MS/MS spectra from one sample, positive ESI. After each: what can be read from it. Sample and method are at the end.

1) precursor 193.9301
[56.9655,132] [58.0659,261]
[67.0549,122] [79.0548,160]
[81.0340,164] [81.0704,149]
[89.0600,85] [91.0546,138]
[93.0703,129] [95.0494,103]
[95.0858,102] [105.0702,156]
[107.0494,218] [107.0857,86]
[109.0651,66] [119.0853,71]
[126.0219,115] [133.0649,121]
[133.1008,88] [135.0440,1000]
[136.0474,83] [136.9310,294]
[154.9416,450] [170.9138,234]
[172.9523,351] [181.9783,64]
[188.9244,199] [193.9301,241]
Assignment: No annotation. Eluted at 1.2 min.

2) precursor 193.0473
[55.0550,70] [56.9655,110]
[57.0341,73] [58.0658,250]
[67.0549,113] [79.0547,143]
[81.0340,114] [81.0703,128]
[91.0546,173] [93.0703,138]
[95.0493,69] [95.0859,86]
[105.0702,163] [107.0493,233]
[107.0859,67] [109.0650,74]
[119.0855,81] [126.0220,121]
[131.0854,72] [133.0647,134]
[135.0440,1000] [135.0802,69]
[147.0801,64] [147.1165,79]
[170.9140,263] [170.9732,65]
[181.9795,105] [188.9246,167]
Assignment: Small ions: 109.0650 C7H9O+, 107.0493 C7H7O+, 95.0493 C6H7O+, 93.0703 C7H9+, 91.0546 C7H7+, 81.0703 C6H9+, 81.0340 C5H5O+, 79.0547 C6H7+, 67.0549 C5H7+, 58.0658 C3H8N+, 57.0341 C3H5O+, 55.0550 C4H7+. Eluted at 1.3 min.

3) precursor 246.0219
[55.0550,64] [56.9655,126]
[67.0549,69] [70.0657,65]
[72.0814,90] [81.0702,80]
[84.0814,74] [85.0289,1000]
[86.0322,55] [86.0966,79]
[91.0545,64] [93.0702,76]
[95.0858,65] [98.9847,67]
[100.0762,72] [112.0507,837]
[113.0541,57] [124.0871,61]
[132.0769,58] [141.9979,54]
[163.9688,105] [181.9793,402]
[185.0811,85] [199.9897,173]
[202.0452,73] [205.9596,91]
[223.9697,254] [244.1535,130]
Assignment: Not annotated. Eluted at 1.3 min.

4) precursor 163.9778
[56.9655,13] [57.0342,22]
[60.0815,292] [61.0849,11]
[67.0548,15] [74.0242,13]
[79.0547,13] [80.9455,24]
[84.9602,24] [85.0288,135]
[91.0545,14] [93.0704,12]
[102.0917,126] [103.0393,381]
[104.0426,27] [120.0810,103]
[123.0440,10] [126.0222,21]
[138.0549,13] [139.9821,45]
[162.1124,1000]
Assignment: Ion formula C2H7KNO3S+; adduct and structure open. This ion alone may not settle the call. Some main peaks are unassigned, so the spectrum may be mixed. Eluted at 1.4 min.

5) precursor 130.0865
[78.9976,21] [84.0448,395][C4H6NO+ (loss of C2H6O)]
[84.0813,47][C5H10N+ (loss of CH2O2)] [85.0483,18]
[86.0969,66][C5H12N+ (loss of CO2)] [87.0558,38]
[90.0554,1000][C3H8NO2+ (loss of C3H4)] [97.0079,21]
[113.9637,24] [114.0664,24]
Assignment: Ion C6H12NO2+, likely [M+H]+ of C6H11NO2; structure open. (p = 0.87). Eluted at 1.4 min.
Chance of each structure for C6H11NO2 [M+H]+: 2-(prop-1-en-2-ylamino)propanoic acid, C=C(C)NC(C)C(=O)O (0.17); not listed (0.83)

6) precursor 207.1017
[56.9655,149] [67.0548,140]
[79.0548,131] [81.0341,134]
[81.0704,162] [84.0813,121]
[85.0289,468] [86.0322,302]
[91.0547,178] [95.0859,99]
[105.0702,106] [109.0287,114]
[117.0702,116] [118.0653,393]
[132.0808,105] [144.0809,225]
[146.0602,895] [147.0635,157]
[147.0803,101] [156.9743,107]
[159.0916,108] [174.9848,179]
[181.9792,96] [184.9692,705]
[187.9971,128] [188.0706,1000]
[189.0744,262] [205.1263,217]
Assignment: Losses from the precursor: C2H4O2 to 147.0803. Small ions: 159.0916 C10H11N2+, 144.0809 C10H10N+, 132.0808 C9H10N+, 117.0702 C9H9+, 109.0287 C6H5O2+, 105.0702 C8H9+, 95.0859 C7H11+, 91.0547 C7H7+, 85.0289 C4H5O2+, 84.0813 C5H10N+, 81.0704 C6H9+, 81.0341 C5H5O+, 79.0548 C6H7+, 67.0548 C5H7+. Eluted at 1.4 min.

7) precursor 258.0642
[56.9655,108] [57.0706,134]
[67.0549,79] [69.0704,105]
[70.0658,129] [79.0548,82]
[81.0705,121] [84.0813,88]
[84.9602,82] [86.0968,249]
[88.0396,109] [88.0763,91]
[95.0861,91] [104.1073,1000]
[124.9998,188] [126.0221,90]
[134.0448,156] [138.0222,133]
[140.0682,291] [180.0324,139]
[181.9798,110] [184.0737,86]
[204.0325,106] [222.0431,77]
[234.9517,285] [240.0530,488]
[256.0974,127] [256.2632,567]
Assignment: Losses from the precursor: 3 H2O to 204.0325. Small ions: 104.1073 C5H14NO+, 95.0861 C7H11+, 88.0763 C4H10NO+, 88.0396 C3H6NO2+, 86.0968 C5H12N+, 84.0813 C5H10N+, 81.0705 C6H9+, 79.0548 C6H7+, 70.0658 C4H8N+, 69.0704 C5H9+, 67.0549 C5H7+, 57.0706 C4H9+. Eluted at 1.5 min.

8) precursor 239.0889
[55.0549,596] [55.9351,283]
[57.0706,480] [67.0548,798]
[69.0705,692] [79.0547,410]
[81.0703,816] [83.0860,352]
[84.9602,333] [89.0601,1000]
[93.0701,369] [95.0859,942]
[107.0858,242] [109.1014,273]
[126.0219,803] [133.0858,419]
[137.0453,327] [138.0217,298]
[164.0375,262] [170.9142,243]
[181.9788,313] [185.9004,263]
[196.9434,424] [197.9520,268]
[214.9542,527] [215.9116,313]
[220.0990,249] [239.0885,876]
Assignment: Small ions: 109.1014 C8H13+, 107.0858 C8H11+, 95.0859 C7H11+, 93.0701 C7H9+, 89.0601 C4H9O2+, 83.0860 C6H11+, 81.0703 C6H9+, 79.0547 C6H7+, 69.0705 C5H9+, 67.0548 C5H7+, 57.0706 C4H9+, 55.0549 C4H7+. Eluted at 1.5 min.

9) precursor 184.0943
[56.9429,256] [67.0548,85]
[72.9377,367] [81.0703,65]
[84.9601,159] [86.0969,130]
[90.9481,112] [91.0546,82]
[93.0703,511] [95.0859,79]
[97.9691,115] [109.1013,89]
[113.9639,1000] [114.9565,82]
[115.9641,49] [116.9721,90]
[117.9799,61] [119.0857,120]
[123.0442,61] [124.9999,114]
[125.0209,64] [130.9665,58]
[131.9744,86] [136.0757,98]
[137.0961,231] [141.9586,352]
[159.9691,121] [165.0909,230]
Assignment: Tentative composition C7H15NNaO3+. This ion alone may not settle the call. Some main peaks are unassigned, so the spectrum may be mixed. Eluted at 1.6 min.

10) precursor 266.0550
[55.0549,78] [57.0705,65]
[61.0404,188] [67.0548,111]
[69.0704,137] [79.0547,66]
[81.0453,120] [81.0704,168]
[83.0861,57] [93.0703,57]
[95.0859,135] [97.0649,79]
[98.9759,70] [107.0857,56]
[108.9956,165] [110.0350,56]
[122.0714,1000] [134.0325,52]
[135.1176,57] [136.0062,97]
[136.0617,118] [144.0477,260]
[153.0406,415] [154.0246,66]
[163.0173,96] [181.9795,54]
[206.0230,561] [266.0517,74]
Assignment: Small ions: 122.0714 C6H8N3+, 110.0350 C4H4N3O+, 81.0453 C4H5N2+, 79.0547 C6H7+, 57.0705 C4H9+, 55.0549 C4H7+. Tentative formulas, best first: C6H12N5O5S+ (92% of fragment height). Eluted at 1.7 min.

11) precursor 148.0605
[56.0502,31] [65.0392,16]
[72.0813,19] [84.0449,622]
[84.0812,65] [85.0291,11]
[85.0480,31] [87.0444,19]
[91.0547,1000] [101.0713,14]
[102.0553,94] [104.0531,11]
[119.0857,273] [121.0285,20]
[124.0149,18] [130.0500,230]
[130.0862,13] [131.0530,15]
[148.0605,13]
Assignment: Ion formula C5H10NO4+; adduct and structure open. Some main peaks are unassigned, so the spectrum may be mixed. Eluted at 1.8 min.

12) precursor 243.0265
[55.0549,78][C4H7+] [56.9656,59]
[57.0342,90][C3H5O+] [57.0707,76][C4H9+]
[67.0550,105][C5H7+] [69.0342,116][C4H5O+]
[69.0705,94][C5H9+] [71.0497,63][C4H7O+]
[79.0548,62][C6H7+] [81.0340,126][C5H5O+]
[81.0704,118] [83.0498,82][C5H7O+]
[84.0812,83] [85.0289,422][C4H5O2+]
[91.0546,62] [93.0704,70]
[95.0860,106] [98.9846,542][H4O4P+]
[109.0288,169][C6H5O2+] [112.0508,1000]
[127.0388,135][C6H7O3+] [136.9316,82]
[154.9415,81] [172.9522,61]
[185.0805,58] [241.1036,159]
[241.1546,183] [241.2164,69]
Assignment: Ion formula C6H12O8P+; adduct and structure open. This ion alone may not settle the call. (p = 0.93). Eluted at 1.8 min.

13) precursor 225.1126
[55.0550,349][C4H7+] [56.9655,280]
[57.0706,300][C4H9+] [67.0548,558][C5H7+]
[69.0341,369][C4H5O+] [69.0705,422][C5H9+]
[71.0497,261][C4H7O+] [79.0547,526][C6H7+]
[81.0339,380][C5H5O+] [81.0705,499][C6H9+]
[91.0547,419][C7H7+] [93.0703,561][C7H9+]
[95.0498,285][C6H7O+] [95.0859,506][C7H11+]
[102.9484,237] [105.0701,263][C8H9+]
[109.0285,287][C6H5O2+] [121.0649,266][C8H9O+]
[127.0392,753][C6H7O3+ (loss of C6H10O)] [136.9311,810]
[137.9641,347] [154.9416,1000]
[155.9745,669] [172.9522,721]
[177.9564,408] [184.9696,353]
[200.9722,743] [225.1094,438]
Assignment: Tentative composition C12H17O4+. The call may need more than this one scan. (p = 0.64). Eluted at 1.9 min.

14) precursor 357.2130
[57.0343,30] [67.0549,36]
[70.0658,1000][C4H8N+] [72.0814,39]
[73.0475,80] [81.0341,101][C5H5O+]
[81.0705,84][C6H9+] [84.0449,89][C4H6NO+]
[84.0814,183][C5H10N+] [86.0970,120][C5H12N+]
[93.0704,30] [95.0858,67][C7H11+]
[104.1069,65][C5H14NO+] [108.0116,26]
[110.0718,27] [112.0510,40][C4H6N3O+]
[126.0216,28] [127.0869,117][C6H11N2O+]
[129.1024,32] [130.0499,32]
[132.0774,35] [132.1015,70][C6H14NO2+]
[136.0622,77] [155.0814,258][C7H11N2O2+]
[184.0739,40] [226.1193,163][C10H16N3O3+]
[286.0085,33] [357.2122,239][C16H29N4O5+ (precursor)]
Assignment: Tentative composition C16H29N4O5+. (p = 0.61). Eluted at 1.9 min.
Chance of each structure for C16H28N4O5 [M+H]+: CCC(C)C(NC(=O)C(C)NC(=O)CNC(=O)C1CCCN1)C(=O)O (in silico) (0.11); not listed (0.89)

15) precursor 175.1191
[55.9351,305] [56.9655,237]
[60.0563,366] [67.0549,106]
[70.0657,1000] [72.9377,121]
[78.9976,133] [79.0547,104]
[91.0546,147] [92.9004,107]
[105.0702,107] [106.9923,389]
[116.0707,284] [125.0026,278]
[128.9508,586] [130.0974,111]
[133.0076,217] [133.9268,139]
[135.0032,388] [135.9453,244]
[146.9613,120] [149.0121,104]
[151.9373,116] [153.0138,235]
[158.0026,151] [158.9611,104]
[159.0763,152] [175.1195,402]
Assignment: Ion formula C6H15N4O2+; adduct and structure open. A better scan would help confirm this. Some main peaks are unassigned, so the spectrum may be mixed. Eluted at 1.9 min.

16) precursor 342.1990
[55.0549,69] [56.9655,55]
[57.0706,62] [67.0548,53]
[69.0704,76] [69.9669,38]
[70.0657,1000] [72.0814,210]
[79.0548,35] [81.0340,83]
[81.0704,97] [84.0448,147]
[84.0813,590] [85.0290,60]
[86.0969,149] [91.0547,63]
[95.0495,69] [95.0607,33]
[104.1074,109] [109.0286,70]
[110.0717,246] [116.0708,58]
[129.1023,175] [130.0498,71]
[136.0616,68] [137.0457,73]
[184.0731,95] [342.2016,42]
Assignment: Small ions: 130.0498 C5H8NO3+, 116.0708 C5H10NO2+, 110.0717 C5H8N3+, 109.0286 C6H5O2+, 104.1074 C5H14NO+, 95.0495 C6H7O+, 91.0547 C7H7+, 86.0969 C5H12N+, 85.0290 C4H5O2+, 84.0813 C5H10N+, 84.0448 C4H6NO+, 81.0704 C6H9+, 81.0340 C5H5O+, 72.0814 C4H10N+, 70.0657 C4H8N+, 69.0704 C5H9+, 67.0548 C5H7+, 57.0706 C4H9+, 55.0549 C4H7+. Eluted at 1.9 min.

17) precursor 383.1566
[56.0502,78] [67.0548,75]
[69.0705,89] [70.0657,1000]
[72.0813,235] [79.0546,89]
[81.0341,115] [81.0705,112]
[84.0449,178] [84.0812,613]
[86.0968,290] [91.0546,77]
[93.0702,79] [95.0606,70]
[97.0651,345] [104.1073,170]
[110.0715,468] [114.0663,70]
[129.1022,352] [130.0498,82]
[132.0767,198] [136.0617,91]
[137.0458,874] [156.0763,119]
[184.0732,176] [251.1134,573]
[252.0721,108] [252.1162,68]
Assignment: Small ions: 130.0498 C5H8NO3+, 114.0663 C4H8N3O+, 110.0715 C5H8N3+, 104.1073 C5H14NO+, 97.0651 C6H9O+, 95.0606 C5H7N2+, 93.0702 C7H9+, 91.0546 C7H7+, 86.0968 C5H12N+, 84.0812 C5H10N+, 84.0449 C4H6NO+, 81.0705 C6H9+, 81.0341 C5H5O+, 79.0546 C6H7+, 72.0813 C4H10N+, 70.0657 C4H8N+, 69.0705 C5H9+, 67.0548 C5H7+, 56.0502 C3H6N+. Eluted at 2.0 min.

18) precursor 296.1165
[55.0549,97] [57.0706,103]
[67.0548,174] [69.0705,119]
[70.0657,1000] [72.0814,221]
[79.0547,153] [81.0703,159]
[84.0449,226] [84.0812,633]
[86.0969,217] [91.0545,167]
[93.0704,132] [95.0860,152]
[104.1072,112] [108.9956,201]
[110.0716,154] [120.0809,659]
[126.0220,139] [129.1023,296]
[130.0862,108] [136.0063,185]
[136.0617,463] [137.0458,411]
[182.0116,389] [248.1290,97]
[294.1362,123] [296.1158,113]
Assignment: Small ions: 120.0809 C8H10N+, 110.0716 C5H8N3+, 104.1072 C5H14NO+, 95.0860 C7H11+, 93.0704 C7H9+, 91.0545 C7H7+, 86.0969 C5H12N+, 84.0812 C5H10N+, 84.0449 C4H6NO+, 81.0703 C6H9+, 79.0547 C6H7+, 72.0814 C4H10N+, 70.0657 C4H8N+, 69.0705 C5H9+, 67.0548 C5H7+, 57.0706 C4H9+, 55.0549 C4H7+. Eluted at 2.0 min.

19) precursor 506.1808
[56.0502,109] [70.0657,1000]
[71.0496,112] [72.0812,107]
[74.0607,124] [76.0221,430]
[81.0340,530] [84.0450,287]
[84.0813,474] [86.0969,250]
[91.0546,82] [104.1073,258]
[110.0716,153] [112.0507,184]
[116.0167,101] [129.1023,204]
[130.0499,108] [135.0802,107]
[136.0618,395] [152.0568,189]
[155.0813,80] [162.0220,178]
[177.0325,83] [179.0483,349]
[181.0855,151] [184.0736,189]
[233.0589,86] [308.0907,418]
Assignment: Small ions: 130.0499 C5H8NO3+, 112.0507 C4H6N3O+, 110.0716 C5H8N3+, 104.1073 C5H14NO+, 91.0546 C7H7+, 86.0969 C5H12N+, 84.0813 C5H10N+, 84.0450 C4H6NO+, 81.0340 C5H5O+, 74.0607 C3H8NO+, 72.0812 C4H10N+, 71.0496 C4H7O+, 70.0657 C4H8N+, 56.0502 C3H6N+. Eluted at 2.0 min.

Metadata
Species: Mus musculus
Acquired on: Q Exactive
Material: heart slices
Latitude and longitude as deposited: 35.19 N, 97.44 W
Method: C8 column, positive mode, Q Exactive
Extract: methanol-water (1:1)
Dataset: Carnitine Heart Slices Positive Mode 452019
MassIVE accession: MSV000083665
